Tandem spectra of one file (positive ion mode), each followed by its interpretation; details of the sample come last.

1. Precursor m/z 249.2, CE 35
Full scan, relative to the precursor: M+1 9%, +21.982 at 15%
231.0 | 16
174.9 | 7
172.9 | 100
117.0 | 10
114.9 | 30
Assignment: Best ion formula, uncertain: C13H29O4+. This spectrum alone may not be enough to confirm it. RT = 3366 s

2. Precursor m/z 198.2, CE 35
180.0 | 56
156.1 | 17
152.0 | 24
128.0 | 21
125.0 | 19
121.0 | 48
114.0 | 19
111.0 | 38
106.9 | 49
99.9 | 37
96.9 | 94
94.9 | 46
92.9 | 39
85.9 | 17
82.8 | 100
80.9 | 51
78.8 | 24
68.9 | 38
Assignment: Best ion formula, uncertain: C12H24NO+. This spectrum alone may not be enough to confirm it. RT = 3370 s

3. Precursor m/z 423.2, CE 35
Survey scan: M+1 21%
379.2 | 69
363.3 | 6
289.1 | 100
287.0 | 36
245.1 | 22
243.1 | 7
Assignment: Best ion formula, uncertain: C19H28NaO9+. This spectrum alone may not be enough to confirm it. RT = 3335 s

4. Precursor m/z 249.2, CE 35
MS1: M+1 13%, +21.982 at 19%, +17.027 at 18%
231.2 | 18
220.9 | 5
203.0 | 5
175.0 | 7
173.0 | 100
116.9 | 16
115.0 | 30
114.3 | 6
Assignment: Best ion formula, uncertain: C13H29O4+. This spectrum alone may not be enough to confirm it. RT = 3363 s

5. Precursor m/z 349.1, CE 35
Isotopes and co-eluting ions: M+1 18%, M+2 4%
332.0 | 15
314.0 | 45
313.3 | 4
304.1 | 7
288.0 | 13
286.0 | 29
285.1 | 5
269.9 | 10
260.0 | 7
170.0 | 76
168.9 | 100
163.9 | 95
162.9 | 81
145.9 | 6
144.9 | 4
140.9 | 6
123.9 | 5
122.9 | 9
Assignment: Best ion formula, uncertain: C10H14N4O8P+. This spectrum alone may not be enough to confirm it. RT = 3221 s

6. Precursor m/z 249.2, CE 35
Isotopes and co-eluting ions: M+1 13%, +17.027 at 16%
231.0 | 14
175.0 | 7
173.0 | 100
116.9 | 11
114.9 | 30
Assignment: Best ion formula, uncertain: C13H29O4+. This spectrum alone may not be enough to confirm it. RT = 3256 s

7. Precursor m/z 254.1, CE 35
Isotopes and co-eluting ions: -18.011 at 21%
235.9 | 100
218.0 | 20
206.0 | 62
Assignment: Best ion formula, uncertain: C12H16NO5+. This spectrum alone may not be enough to confirm it. RT = 3304 s

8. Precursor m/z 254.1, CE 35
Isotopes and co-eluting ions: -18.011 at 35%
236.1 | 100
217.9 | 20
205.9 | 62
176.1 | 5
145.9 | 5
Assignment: Best ion formula, uncertain: C12H16NO5+. This spectrum alone may not be enough to confirm it. RT = 3267 s

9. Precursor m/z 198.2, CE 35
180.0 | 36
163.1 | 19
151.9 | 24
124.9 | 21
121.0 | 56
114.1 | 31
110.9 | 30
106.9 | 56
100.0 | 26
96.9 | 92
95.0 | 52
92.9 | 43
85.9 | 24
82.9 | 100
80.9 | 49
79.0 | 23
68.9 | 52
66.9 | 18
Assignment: Best ion formula, uncertain: C12H24NO+. This spectrum alone may not be enough to confirm it. RT = 3301 s

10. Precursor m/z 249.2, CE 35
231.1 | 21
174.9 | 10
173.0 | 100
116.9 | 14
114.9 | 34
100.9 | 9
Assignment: Best ion formula, uncertain: C13H29O4+. This spectrum alone may not be enough to confirm it. RT = 3328 s

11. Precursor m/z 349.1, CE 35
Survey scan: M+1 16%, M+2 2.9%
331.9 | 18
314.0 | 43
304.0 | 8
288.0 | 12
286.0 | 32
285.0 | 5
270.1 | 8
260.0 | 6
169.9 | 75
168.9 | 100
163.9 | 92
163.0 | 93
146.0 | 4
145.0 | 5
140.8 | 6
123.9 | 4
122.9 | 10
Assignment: Best ion formula, uncertain: C10H14N4O8P+. This spectrum alone may not be enough to confirm it. RT = 3225 s

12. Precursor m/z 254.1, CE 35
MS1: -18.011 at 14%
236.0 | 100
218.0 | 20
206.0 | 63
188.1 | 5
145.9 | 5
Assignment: Best ion formula, uncertain: C12H16NO5+. This spectrum alone may not be enough to confirm it. RT = 3274 s

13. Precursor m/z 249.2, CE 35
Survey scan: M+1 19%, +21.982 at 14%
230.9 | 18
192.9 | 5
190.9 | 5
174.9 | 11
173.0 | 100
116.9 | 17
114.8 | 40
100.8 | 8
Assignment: Best ion formula, uncertain: C13H29O4+. This spectrum alone may not be enough to confirm it. RT = 3296 s

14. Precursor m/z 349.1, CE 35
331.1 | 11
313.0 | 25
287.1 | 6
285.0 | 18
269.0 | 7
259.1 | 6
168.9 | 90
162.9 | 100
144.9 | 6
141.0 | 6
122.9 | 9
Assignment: Best ion formula, uncertain: C10H14N4O8P+. This spectrum alone may not be enough to confirm it. RT = 3288 s

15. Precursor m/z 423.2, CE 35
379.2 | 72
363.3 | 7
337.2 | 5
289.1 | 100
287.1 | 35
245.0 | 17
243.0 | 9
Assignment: Best ion formula, uncertain: C19H28NaO9+. This spectrum alone may not be enough to confirm it. RT = 3332 s

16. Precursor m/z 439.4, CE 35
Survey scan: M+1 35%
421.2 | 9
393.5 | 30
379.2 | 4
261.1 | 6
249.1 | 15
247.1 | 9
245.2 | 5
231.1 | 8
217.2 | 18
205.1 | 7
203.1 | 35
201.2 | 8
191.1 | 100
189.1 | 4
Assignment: Best ion formula, uncertain: C30H47O2+. This spectrum alone may not be enough to confirm it. RT = 3243 s

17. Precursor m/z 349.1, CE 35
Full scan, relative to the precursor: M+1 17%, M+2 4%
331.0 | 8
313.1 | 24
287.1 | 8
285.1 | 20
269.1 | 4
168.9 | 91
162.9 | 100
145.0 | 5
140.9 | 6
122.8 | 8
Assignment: Best ion formula, uncertain: C10H14N4O8P+. This spectrum alone may not be enough to confirm it. RT = 3234 s

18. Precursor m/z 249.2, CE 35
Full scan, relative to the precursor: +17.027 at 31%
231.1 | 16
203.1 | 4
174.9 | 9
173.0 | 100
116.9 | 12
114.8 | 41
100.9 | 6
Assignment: Best ion formula, uncertain: C13H29O4+. This spectrum alone may not be enough to confirm it. RT = 3281 s

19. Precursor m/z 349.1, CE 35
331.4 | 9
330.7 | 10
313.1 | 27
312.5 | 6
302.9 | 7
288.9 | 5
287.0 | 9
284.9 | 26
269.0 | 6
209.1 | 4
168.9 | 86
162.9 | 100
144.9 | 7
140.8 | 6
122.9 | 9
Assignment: Best ion formula, uncertain: C10H14N4O8P+. This spectrum alone may not be enough to confirm it. RT = 3370 s

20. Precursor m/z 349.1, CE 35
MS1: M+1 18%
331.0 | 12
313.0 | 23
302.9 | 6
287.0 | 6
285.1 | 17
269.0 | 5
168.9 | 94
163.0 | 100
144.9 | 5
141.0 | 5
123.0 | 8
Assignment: Best ion formula, uncertain: C10H14N4O8P+. This spectrum alone may not be enough to confirm it. RT = 3292 s

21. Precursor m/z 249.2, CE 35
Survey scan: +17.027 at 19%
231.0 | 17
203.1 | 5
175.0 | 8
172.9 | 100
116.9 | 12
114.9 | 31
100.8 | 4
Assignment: Best ion formula, uncertain: C13H29O4+. This spectrum alone may not be enough to confirm it. RT = 3252 s

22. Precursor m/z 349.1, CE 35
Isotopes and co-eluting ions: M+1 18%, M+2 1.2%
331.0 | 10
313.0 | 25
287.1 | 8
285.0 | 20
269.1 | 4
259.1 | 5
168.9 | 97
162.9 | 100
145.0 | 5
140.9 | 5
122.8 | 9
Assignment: Best ion formula, uncertain: C10H14N4O8P+. This spectrum alone may not be enough to confirm it. RT = 3229 s

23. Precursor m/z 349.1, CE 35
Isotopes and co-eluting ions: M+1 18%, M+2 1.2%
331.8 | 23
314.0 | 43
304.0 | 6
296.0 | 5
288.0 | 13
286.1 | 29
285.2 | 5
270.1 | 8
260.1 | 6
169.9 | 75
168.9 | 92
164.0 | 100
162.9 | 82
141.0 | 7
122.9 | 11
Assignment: Best ion formula, uncertain: C10H14N4O8P+. This spectrum alone may not be enough to confirm it. RT = 3230 s

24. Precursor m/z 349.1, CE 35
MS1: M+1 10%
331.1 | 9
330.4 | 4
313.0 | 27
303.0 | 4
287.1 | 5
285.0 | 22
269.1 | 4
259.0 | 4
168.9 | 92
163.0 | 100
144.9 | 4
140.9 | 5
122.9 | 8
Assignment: Best ion formula, uncertain: C10H14N4O8P+. This spectrum alone may not be enough to confirm it. RT = 3263 s

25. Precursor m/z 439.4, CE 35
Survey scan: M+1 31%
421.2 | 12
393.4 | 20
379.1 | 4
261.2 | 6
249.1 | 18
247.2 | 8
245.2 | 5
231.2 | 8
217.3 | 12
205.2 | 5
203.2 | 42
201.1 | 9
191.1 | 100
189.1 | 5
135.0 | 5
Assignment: Best ion formula, uncertain: C30H47O2+. This spectrum alone may not be enough to confirm it. RT = 3240 s

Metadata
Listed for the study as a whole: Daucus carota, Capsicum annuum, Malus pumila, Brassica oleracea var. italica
Acquired on: LTQ-FT (Thermo Fisher Scientific)
Sample: tissue: root; isolate: KDRI2022_SE62_KP004; organism: Daucus carota
Title: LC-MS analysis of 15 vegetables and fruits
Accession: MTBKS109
